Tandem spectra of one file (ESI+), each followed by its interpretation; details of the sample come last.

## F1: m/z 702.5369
{"ions": [[133.086,304,"C6H13O3+"],[175.101,26],[177.111,71],[221.141,44,"C13H19NO2+•"],[230.138,37,"C11H20NO4+"],[247.242,32,"C18H31+"],[264.153,27],[266.167,26],[283.175,28,"C12H27O7+"],[397.243,27],[503.305,265,"C22H47O12+"],[504.309,66],[505.312,55],[522.380,78],[523.384,31],[685.511,30,"C35H73O12+ (NH3 lost)"],[686.514,30],[702.537,999,"precursor"]]}
Likely formula C35H72O12 ([M+NH4]+, ion C35H76NO12+). Confidence 0.83. Retention 6.9 min.
Ranked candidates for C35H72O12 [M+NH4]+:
- CCCCCCCCCCCC(C)OCCOCCOCCOCCOCCOCCOCCOCCOCCOCCOCCO (in silico): 0.06
- CCCCCCCCCCCCCOCCOCCOCCOCCOCCOCCOCCOCCOCCOCCOCCO: 0.05
- other: 0.89

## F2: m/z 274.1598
{"ions": [[105.071,140],[165.071,58],[182.096,403,"C13H12N+ (C7H8 lost)"],[183.099,106],[274.160,999,"precursor"]]}
Likely formula C20H19N ([M+H]+, ion C20H20N+). Likely class: Benzene and substituted derivatives. This scan alone may not settle the call. Confidence 0.92. Retention 6.9 min.

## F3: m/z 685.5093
{"ions": [[133.086,215,"C6H13O3+"],[134.088,37],[177.112,252,"C8H17O4+"],[221.139,75,"C10H21O5+"],[265.166,83,"C12H25O6+"],[309.191,47,"C14H29O7+"],[353.214,92,"C16H33O8+"],[371.231,44],[415.259,80],[503.307,999,"C22H47O12+"],[503.375,38],[504.310,271],[504.379,37],[505.313,80],[581.237,43],[682.455,38],[683.280,56],[683.455,57]]}
Likely formula C35H72O12 ([M+H]+, ion C35H73O12+). Likely class: Organooxygen compounds. Confidence 0.84. Retention 6.9 min.
Ranked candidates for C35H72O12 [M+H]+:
- CCCCCCCCCCCCCOCCOCCOCCOCCOCCOCCOCCOCCOCCOCCOCCO: 0.13
- CCCCCCCCCCCC(C)OCCOCCOCCOCCOCCOCCOCCOCCOCCOCCOCCO (in silico): 0.08
- other: 0.79

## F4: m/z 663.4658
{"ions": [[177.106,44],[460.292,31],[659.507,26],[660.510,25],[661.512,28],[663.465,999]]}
Ion formula C33H68NaO11+; adduct and structure open. This ion alone may not settle the call. Retention 6.9 min.

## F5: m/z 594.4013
{"ions": [[107.085,35,"C8H11+"],[109.101,67,"C8H13+"],[121.102,53],[123.116,31,"C9H15+"],[155.107,88,"C9H15O2+"],[165.163,47,"C12H21+"],[183.175,63,"C12H23O+"],[219.212,32,"C16H27+"],[237.222,37,"C16H29O+"],[247.242,65,"C18H31+"],[257.224,29],[275.235,58,"C19H31O+"],[293.248,107,"C19H33O2+"],[302.160,164,"C14H24NO6+"],[303.161,31],[362.305,29,"C23H40NO2+"],[412.231,39,"C21H34NO7+"],[594.400,999,"precursor"]]}
Ion formula probably C33H56NO8+. Confidence 0.82. Retention 6.9 min.

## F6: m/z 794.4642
{"ions": [[308.146,74,"C14H23NNaO5+"],[324.141,71,"C14H23NNaO6+"],[380.167,262,"C17H27NNaO7+"],[381.171,69],[437.285,62,"C23H42NaO6+"],[562.368,105],[563.372,55],[594.402,46,"C33H56NO8+"],[595.401,50],[616.378,88],[617.385,37],[634.391,509],[635.393,244],[636.399,69],[722.448,48],[755.481,36],[776.458,33,"C40H67NNaO12+ (H2O lost)"],[794.465,999,"precursor"]]}
Likely formula C40H69NO13 ([M+Na]+, ion C40H69NNaO13+). Confidence 0.71. Retention 6.9 min.

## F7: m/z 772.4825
{"ions": [[155.106,39],[165.164,56,"C12H21+"],[183.174,83,"C12H23O+"],[219.209,44,"C16H27+"],[247.242,71,"C18H31+"],[275.237,93,"C19H31O+"],[293.247,73,"C19H33O2+"],[302.160,283,"C14H24NO6+"],[303.163,54],[362.305,62,"C23H40NO2+"],[412.233,35],[576.388,48,"C33H54NO7+"],[594.401,999,"C33H56NO8+"],[595.403,415],[596.405,119],[754.472,219,"C40H68NO12+ (H2O lost)"],[755.475,105],[756.476,32]]}
Ion formula probably C40H70NO13+. This ion alone may not settle the call. Confidence 0.70. Retention 7.0 min.

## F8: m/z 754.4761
{"ions": [[109.100,55,"C8H13+"],[165.164,82,"C12H21+"],[183.174,142,"C12H23O+"],[219.210,89,"C16H27+"],[247.242,158,"C18H31+"],[257.227,46,"C19H29+"],[275.237,171,"C19H31O+"],[293.248,70,"C19H33O2+"],[302.161,539,"C14H24NO6+"],[303.164,67],[344.295,50,"C23H38NO+"],[362.305,63,"C23H40NO2+"],[412.232,113,"C21H34NO7+"],[576.388,83,"C33H54NO7+"],[594.400,999,"C33H56NO8+"],[595.402,286],[596.405,73],[754.472,679,"precursor"]]}
Ion formula probably C40H68NO12+. Confidence 0.56. Retention 7.0 min.

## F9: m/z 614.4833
{"ions": [[109.099,25],[131.073,23],[133.085,184,"C6H13O3+"],[134.088,26],[139.113,22],[177.112,130,"C8H17O4+"],[221.139,31],[265.168,31],[309.194,21],[327.198,26],[371.224,54],[415.254,893,"C18H39O10+"],[416.258,138],[594.395,69],[595.405,46],[597.453,54,"C31H65O10+ (NH3 lost)"],[598.465,26],[614.483,999,"precursor"]]}
Likely formula C31H64O10 ([M+NH4]+, ion C31H68NO10+). Confidence 0.82. Retention 7.0 min.
Ranked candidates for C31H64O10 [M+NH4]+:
- CCCCCCCCCCCCCOCCOCCOCCOCCOCCOCCOCCOCCOCCO: 0.05
- CCCCCCCC(CCCCC)OCCOCCOCCOCCOCCOCCOCCOCCOCCO: 0.05
- CCCCCCCCCCCC(C)OCCOCCOCCOCCOCCOCCOCCOCCOCCO (in silico): 0.03
- other: 0.87

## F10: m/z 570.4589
{"ions": [[133.086,133,"C6H13O3+"],[134.087,20],[177.113,115,"C8H17O4+"],[221.140,28],[265.163,31],[283.176,23],[327.203,30],[371.229,999,"C16H35O9+"],[372.233,180],[373.232,29],[553.431,66,"C29H61O9+ (NH3 lost)"],[554.432,22],[570.458,616,"precursor"]]}
Ion formula probably C29H64NO9+. Confidence 0.65. Retention 7.0 min.
Ranked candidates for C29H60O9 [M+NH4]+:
- CCCCCCCCCCCC(C)OCCOCCOCCOCCOCCOCCOCCOCCO: 0.26
- CCCCCCCCCCC(CC)OCCOCCOCCOCCOCCOCCOCCOCCO (in silico): 0.03
- other: 0.71

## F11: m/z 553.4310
{"ions": [[133.086,211,"C6H13O3+"],[134.090,71],[175.099,45],[177.113,311,"C8H17O4+"],[178.118,56],[221.138,39],[239.147,64],[265.162,33],[283.174,79,"C12H27O7+"],[327.199,100],[353.215,49,"C16H33O8+"],[371.228,999,"C16H35O9+"],[372.232,230],[373.230,52],[422.239,30],[533.258,44],[538.512,62],[551.265,380]]}
Ion formula probably C29H61O9+. This ion alone may not settle the call. Confidence 0.76. Retention 7.0 min.

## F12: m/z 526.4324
{"ions": [[133.086,118],[177.111,77],[239.147,25],[283.173,22],[327.203,999,"C14H31O8+"],[328.205,132],[329.206,21],[509.404,64,"C27H57O8+ (NH3 lost)"],[526.431,292,"precursor"]]}
Likely formula C27H56O8 ([M+NH4]+, ion C27H60NO8+). Confidence 0.78. Retention 7.1 min.
Ranked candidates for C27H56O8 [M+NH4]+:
- CCCCCCCCCCCC(C)OCCOCCOCCOCCOCCOCCOCCO (in silico): 0.07
- CCCCC(CCCC)(CCCC)OCCOCCOCCOCCOCCOCCOCCO: 0.03
- CCCCCCC(CCCCCC)OCCOCCOCCOCCOCCOCCOCCO (in silico): 0.03
- CCCCCCCCCCC(CC)OCCOCCOCCOCCOCCOCCOCCO (in silico): 0.03
- other: 0.84

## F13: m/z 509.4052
{"ions": [[133.087,304],[134.092,32],[151.095,35],[177.112,364],[178.117,31],[195.121,59,"C8H19O5+"],[221.138,84],[239.150,83,"C10H23O6+"],[247.156,42],[283.173,103,"C12H27O7+"],[284.179,49],[309.198,38],[327.203,999,"C14H31O8+"],[328.204,131],[329.204,73]]}
Likely formula C27H56O8 ([M+H]+, ion C27H57O8+). Confidence 0.85. Retention 7.1 min.
Ranked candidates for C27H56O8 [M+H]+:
- CCCCC(CCCC)(CCCC)OCCOCCOCCOCCOCCOCCOCCO: 0.10
- CCCCCCCCCCCC(C)OCCOCCOCCOCCOCCOCCOCCO (in silico): 0.08
- CCCCCCCC(CCCCC)OCCOCCOCCOCCOCCOCCOCCO: 0.06
- other: 0.76

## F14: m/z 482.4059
{"ions": [[133.086,96],[177.113,103],[195.123,21],[283.176,999,"C12H27O7+"],[284.179,114],[285.183,23],[465.378,85,"C25H53O7+ (NH3 lost)"],[466.380,28],[482.405,100,"precursor"]]}
Likely formula C25H52O7 ([M+NH4]+, ion C25H56NO7+). Confidence 0.86. Retention 7.1 min.
Ranked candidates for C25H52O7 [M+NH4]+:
- CCCCCCCCCCCCCOCCOCCOCCOCCOCCOCCO: 0.24
- CCCCCCCCCCCC(C)OCCOCCOCCOCCOCCOCCO (in silico): 0.08
- other: 0.68

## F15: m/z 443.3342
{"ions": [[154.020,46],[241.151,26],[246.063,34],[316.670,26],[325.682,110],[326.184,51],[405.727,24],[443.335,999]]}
Ion formula C23H48NaO6+; adduct and structure open. This ion alone may not settle the call. Retention 7.2 min.

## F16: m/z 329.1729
{"ions": [[149.058,44,"C7H10NaO2+"],[217.046,177,"C10H10NaO4+"],[305.285,70],[329.172,999,"precursor"]]}
Ion formula probably C18H26NaO4+. Confidence 0.90. Retention 7.3 min.

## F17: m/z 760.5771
{"ions": [[133.087,263,"C6H13O3+"],[177.111,170,"C8H17O4+"],[222.146,49],[309.186,41,"C21H25O2+"],[547.331,315,"C24H51O13+"],[548.334,78],[760.578,999,"precursor"]]}
Likely formula C38H78O13 ([M+NH4]+, ion C38H82NO13+). Confidence 0.86. Retention 7.5 min.
Ranked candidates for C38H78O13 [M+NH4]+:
- CCCCCCCCCCCCCCOCCOCCOCCOCCOCCOCCOCCOCCOCCOCCOCCOCCO: 0.10
- other: 0.90

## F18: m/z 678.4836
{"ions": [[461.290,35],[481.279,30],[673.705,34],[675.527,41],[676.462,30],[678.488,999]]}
Ion formula probably C37H70NNaO6P+. This scan alone may not settle the call. Retention 7.5 min.

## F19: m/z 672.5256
{"ions": [[133.086,227,"C6H13O3+"],[134.090,17],[156.028,21,"C6H6NO4+"],[177.111,89,"C8H17O4+"],[178.115,20],[221.140,20],[265.161,31],[329.173,15],[353.216,15],[371.228,18],[441.267,22],[459.280,494,"C20H43O11+"],[460.282,103],[461.287,21],[655.500,55,"C34H71O11+ (NH3 lost)"],[656.497,18],[670.494,15],[672.526,999,"precursor"]]}
Ion formula probably C34H74NO11+. Confidence 0.53. Retention 7.6 min.

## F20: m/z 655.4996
{"ions": [[131.070,57,"C6H11O3+"],[133.085,232,"C6H13O3+"],[177.113,117,"C8H17O4+"],[221.137,97,"C10H21O5+"],[265.167,51],[309.194,120],[371.228,66,"C16H35O9+"],[459.280,999,"C20H43O11+"],[459.348,64],[460.282,176],[461.279,117]]}
Likely formula C34H70O11 ([M+H]+, ion C34H71O11+). Likely class: Organooxygen compounds. This scan alone may not settle the call. Confidence 0.85. Retention 7.6 min.
Ranked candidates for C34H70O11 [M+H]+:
- CCCCCCCCCCCCCCOCCOCCOCCOCCOCCOCCOCCOCCOCCOCCO: 0.12
- CCCCCCCCCCCCC(C)OCCOCCOCCOCCOCCOCCOCCOCCOCCOCCO (in silico): 0.04
- other: 0.84

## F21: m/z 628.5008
{"ions": [[133.086,239,"C6H13O3+"],[134.087,30],[177.112,122,"C8H17O4+"],[221.137,41,"C10H21O5+"],[265.167,44],[283.170,33],[371.221,43],[405.227,30],[415.255,879,"C18H39O10+"],[416.259,305],[417.259,91],[502.234,22],[611.475,66,"C32H67O10+ (NH3 lost)"],[612.478,44],[613.475,23],[625.342,21],[626.267,26],[628.501,999,"precursor"]]}
Likely formula C32H66O10 ([M+NH4]+, ion C32H70NO10+). Confidence 0.88. Retention 7.6 min.
Ranked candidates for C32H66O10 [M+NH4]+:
- CCCCCCCCCCCCCCOCCOCCOCCOCCOCCOCCOCCOCCOCCO: 0.39
- CCCCCCCCCCCCC(C)OCCOCCOCCOCCOCCOCCOCCOCCOCCO (in silico): 0.04
- other: 0.57

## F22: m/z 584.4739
{"ions": [[133.086,129,"C6H13O3+"],[177.113,115,"C8H17O4+"],[265.162,24],[327.196,35],[353.214,24],[371.228,999,"C16H35O9+"],[372.230,185],[373.233,32],[567.448,61,"C30H63O9+ (NH3 lost)"],[568.444,28],[584.473,537,"precursor"]]}
Likely formula C30H62O9 ([M+NH4]+, ion C30H66NO9+). Confidence 0.79. Retention 7.6 min.
Ranked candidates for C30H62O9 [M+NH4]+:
- CCCCCCCCCCCCCCOCCOCCOCCOCCOCCOCCOCCOCCO: 0.43
- CCCCCCCCCCCCC(C)OCCOCCOCCOCCOCCOCCOCCOCCO (in silico): 0.05
- other: 0.52

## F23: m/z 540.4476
{"ions": [[133.087,117],[151.093,21],[177.112,84],[221.139,32],[239.147,22],[285.242,29],[313.271,22],[327.202,999,"C14H31O8+"],[328.205,174],[523.420,67,"C28H59O8+ (NH3 lost)"],[523.469,23],[524.426,28],[524.481,20],[540.445,357,"precursor"]]}
Likely formula C28H58O8 ([M+NH4]+, ion C28H62NO8+). Confidence 0.86. Retention 7.7 min.
Ranked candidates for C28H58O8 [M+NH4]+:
- CCCCCCCCCCCCCCOCCOCCOCCOCCOCCOCCOCCO: 0.10
- CCCCCCCCCCCCC(C)OCCOCCOCCOCCOCCOCCOCCO (in silico): 0.04
- other: 0.86

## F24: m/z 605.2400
{"ions": [[264.266,94],[346.241,85],[379.188,79],[485.195,73],[485.227,105],[486.203,93],[498.205,173],[499.205,148,"C33H27N2O3+"],[500.223,493,"C34H30NO3+"],[501.228,489],[502.231,132],[527.203,116,"C30H29N3O6+•"],[528.208,80],[529.221,299,"C33H29N4O3+ (C2H4O3 lost)"],[530.226,114],[531.211,95],[584.469,93],[605.240,999,"precursor"]]}
Ion formula probably C35H33N4O6+. Likely class: Tetrapyrroles and derivatives. Confidence 0.60. Retention 8.1 min.
Ranked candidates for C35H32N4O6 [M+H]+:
- C=Cc1c(C)c2cc3nc(c4c5[nH]c(cc6nc(cc1[nH]2)C(C)=C6CC)c(C)c5C(=O)C4(O)C(=O)OC)C(C=CC(=O)O)=C3C: 0.16
- C=Cc1c(C)c2cc3nc(c4c5[nH]c(cc6nc(cc1[nH]2)C1(C)OC61CC)c(C)c5C(O)=C4C(=O)OC)C(C=CC(=O)O)=C3C (in silico): 0.03
- other: 0.81

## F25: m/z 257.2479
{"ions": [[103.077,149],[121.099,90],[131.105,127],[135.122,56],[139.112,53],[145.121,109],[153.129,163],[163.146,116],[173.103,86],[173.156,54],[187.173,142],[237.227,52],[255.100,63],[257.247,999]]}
Likely formula C16H32O2 ([M+H]+, ion C16H33O2+). Retention 8.7 min.

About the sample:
Sample origin: Cyanobacteria
Mass spectrometer: maXis
Project: Cyanobacteria Plate 32 33 34
Tags: cyanobacterial extracts
Repository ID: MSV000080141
